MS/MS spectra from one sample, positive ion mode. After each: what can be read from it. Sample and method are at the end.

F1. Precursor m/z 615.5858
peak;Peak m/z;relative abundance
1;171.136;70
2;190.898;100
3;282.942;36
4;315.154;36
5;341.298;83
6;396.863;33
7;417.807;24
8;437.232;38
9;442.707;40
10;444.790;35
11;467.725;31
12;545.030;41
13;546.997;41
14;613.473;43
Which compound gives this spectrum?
Composition C38H76N2NaO2+; not identified further. Another ion of the same compound would help confirm this. tR 9.5 min.

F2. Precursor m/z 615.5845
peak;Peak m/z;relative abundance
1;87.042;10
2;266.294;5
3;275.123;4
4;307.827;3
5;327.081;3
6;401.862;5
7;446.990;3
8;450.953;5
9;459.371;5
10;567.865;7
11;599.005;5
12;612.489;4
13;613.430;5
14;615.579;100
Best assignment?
Best ion formula, uncertain: C38H76N2NaO2+. Another ion of the same compound would help confirm this. tR 9.6 min.

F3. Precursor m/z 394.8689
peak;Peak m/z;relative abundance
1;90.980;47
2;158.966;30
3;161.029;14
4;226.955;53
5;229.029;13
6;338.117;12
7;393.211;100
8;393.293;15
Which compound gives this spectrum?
Reads as inorganic or metal-containing ion. Estimated probability 0.80. tR 9.9 min.

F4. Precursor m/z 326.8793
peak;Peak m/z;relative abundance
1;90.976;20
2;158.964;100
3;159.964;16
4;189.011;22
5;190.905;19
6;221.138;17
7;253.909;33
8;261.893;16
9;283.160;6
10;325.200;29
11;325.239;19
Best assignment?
Reads as inorganic or metal-containing ion. A better scan would help confirm this. Estimated probability 0.72. tR 9.4 min.

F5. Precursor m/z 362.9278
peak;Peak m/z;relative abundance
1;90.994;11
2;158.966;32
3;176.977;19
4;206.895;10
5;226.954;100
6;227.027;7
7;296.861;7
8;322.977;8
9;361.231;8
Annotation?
Reads as inorganic or metal-containing ion. A better scan would help confirm this. Estimated probability 0.67. tR 9.9 min.

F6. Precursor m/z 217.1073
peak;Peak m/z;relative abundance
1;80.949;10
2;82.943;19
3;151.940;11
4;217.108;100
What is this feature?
Reads as inorganic or metal-containing ion. A better scan would help confirm this. Estimated probability 0.75. tR 9.2 min.

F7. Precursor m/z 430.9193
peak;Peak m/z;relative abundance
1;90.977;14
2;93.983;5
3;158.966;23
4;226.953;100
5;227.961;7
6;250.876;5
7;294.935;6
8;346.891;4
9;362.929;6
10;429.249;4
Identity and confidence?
Reads as inorganic or metal-containing ion. Estimated probability 0.80. tR 9.9 min.

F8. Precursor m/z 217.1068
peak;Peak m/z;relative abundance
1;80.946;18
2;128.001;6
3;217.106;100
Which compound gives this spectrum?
Reads as inorganic or metal-containing ion. A better scan would help confirm this. Estimated probability 0.78. tR 9.3 min.

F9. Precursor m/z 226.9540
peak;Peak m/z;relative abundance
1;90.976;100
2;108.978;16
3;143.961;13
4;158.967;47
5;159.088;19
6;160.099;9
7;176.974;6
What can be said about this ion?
Reads as salt cluster ion (C3HO4F3Na3+). A better scan would help confirm this. Estimated probability 0.91. tR 9.7 min.

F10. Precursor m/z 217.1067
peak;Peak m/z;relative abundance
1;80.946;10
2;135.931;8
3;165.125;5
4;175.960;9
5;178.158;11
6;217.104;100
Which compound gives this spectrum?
Reads as inorganic or metal-containing ion. A better scan would help confirm this. Estimated probability 0.76. tR 9.5 min.

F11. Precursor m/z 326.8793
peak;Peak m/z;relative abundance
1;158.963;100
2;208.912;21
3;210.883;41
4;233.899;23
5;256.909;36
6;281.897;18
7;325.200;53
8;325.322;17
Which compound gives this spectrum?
Reads as inorganic or metal-containing ion. A better scan would help confirm this. Estimated probability 0.76. tR 9.4 min.

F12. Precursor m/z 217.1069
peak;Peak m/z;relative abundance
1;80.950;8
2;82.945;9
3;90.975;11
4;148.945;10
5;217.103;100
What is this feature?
Reads as inorganic or metal-containing ion. A better scan would help confirm this. Estimated probability 0.78. tR 9.8 min.

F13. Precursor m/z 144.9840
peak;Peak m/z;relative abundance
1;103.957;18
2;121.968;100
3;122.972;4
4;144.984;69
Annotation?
Best ion formula, uncertain: C5H2N2NaS+. A better scan would help confirm this. Much of the strong signal is not assigned to this ion. tR 9.2 min.

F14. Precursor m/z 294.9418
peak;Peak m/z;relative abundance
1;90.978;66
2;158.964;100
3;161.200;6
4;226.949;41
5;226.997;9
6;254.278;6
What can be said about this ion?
Reads as salt cluster ion (C4O4F6Na3+). Estimated probability 0.97. tR 9.9 min.

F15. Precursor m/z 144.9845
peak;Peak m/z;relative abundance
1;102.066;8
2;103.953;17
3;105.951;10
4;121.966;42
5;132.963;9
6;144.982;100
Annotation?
Best ion formula, uncertain: C5H2N2NaS+. A better scan would help confirm this. tR 9.2 min.

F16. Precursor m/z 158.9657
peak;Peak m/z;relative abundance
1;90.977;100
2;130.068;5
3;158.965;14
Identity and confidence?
Reads as salt cluster ion (C2H2O4Na3+). A better scan would help confirm this. Estimated probability 0.94. tR 9.7 min.

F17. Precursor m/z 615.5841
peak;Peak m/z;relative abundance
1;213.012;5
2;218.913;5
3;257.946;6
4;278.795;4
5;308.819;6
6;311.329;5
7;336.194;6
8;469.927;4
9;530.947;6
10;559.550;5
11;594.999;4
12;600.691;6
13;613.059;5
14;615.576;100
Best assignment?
Best ion formula, uncertain: C38H76N2NaO2+. Another ion of the same compound would help confirm this. tR 9.4 min.

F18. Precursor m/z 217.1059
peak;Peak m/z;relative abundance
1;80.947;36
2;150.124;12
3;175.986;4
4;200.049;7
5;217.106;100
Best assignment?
Reads as inorganic or metal-containing ion. A better scan would help confirm this. Estimated probability 0.78. tR 9.8 min.

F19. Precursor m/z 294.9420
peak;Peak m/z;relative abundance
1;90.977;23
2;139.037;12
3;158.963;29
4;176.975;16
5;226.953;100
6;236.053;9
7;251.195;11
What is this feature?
Reads as salt cluster ion (C4O4F6Na3+). Estimated probability 0.97. tR 9.9 min.

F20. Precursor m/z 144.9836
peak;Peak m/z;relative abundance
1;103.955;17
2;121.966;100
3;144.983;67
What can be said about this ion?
Best ion formula, uncertain: C5H2N2NaS+. A better scan would help confirm this. Much of the strong signal is not assigned to this ion. tR 9.9 min.

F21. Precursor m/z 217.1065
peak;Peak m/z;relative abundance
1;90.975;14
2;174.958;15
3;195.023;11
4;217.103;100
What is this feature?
Reads as inorganic or metal-containing ion. A better scan would help confirm this. Estimated probability 0.77. tR 9.3 min.

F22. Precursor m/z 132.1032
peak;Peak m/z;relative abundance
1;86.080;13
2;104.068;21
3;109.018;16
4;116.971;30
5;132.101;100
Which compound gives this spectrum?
Best ion formula, uncertain: C6H14NO2+. tR 9.0 min.

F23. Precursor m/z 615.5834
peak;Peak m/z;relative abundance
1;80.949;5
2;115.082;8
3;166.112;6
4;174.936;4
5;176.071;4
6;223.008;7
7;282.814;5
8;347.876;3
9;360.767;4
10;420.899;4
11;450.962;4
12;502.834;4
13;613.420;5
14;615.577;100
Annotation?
Best ion formula, uncertain: C38H76N2NaO2+. Another ion of the same compound would help confirm this. tR 9.5 min.

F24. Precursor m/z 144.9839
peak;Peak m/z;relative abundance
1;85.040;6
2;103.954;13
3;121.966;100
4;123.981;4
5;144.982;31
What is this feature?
Best ion formula, uncertain: C5H2N2NaS+. A better scan would help confirm this. Much of the strong signal is not assigned to this ion. tR 9.8 min.

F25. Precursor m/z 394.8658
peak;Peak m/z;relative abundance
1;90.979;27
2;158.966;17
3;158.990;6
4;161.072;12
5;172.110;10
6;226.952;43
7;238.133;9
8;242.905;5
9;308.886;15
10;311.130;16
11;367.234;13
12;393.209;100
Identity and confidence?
Reads as inorganic or metal-containing ion. Estimated probability 0.80. tR 9.8 min.

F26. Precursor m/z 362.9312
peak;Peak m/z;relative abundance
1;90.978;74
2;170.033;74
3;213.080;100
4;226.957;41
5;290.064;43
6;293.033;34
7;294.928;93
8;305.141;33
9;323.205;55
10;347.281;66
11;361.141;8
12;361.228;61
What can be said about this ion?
Reads as inorganic or metal-containing ion. A better scan would help confirm this. Estimated probability 0.75. tR 9.8 min.

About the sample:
Source: Homo sapiens
MS platform: maXis
Clinical group: healthy
Extract: ethanol-water 1:1
Method: C18 reverse phase, ESI positive, maXis
Material: facial skin swab
Study: Shiseido skin samples
